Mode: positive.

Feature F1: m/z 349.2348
81.0705:8[C6H9+] 93.0703:4[C7H9+] 95.0860:10[C7H11+] 99.0809:4[C6H11O+] 107.0859:4[C8H11+] 109.1015:8[C8H13+] 119.0858:3[C9H11+] 121.1013:4 123.1171:4[C9H15+] 133.1012:4 135.1168:3[C10H15+] 291.2292:5[C17H32NaO2+ (C2H2O2 lost)] 331.2634:5 349.2350:100[C19H34NaO4+ precursor]
Tentative composition C19H34NaO4+. RT 10.4 min.

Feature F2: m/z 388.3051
81.0705:71[C6H9+] 83.0861:19[C6H11+] 95.0860:71[C7H11+] 109.1015:52[C8H13+] 121.1014:32 123.1170:31[C9H15+] 135.1168:29[C10H15+] 161.1324:21[C12H17+] 275.2368:40[C19H31O+ (C2H11NO4 lost)] 293.2472:35 303.2317:63[C20H31O2+ (CH11NO3 lost)] 307.2626:41 321.2421:100 353.2682:29
C21H42NO5+; most likely C21H38O5 as [M+NH4]+. No structure assigned. RT 10.4 min.

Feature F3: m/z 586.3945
86.0970:5[C5H12N+] 104.1073:100[C5H14NO+] 132.1020:28[C6H14NO2+] 444.3320:2 586.3948:83[C31H56NO9+ precursor]
Tentative composition C31H56NO9+. This ion alone may not settle the call. RT 10.5 min.

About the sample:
Source given for the study: environmental samples
Acquired on: Q Exactive
Study design: Twenty-five common xenobiotics were spiked at several amounts into coastal seawater and stored at pH 2 or pH 7 for 20 h. Samples were then extracted on PPL resin to test extraction efficiency and possible hydrolytic degradation.
Preparation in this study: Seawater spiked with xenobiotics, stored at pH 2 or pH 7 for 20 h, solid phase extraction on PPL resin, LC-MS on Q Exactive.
Run details: treatment: xenobiotic mix spike; storage ph: 2; setting: coastal seawater pier; time: 20 h; dose: 1 ng; material: seawater extracted on PPL resin
Data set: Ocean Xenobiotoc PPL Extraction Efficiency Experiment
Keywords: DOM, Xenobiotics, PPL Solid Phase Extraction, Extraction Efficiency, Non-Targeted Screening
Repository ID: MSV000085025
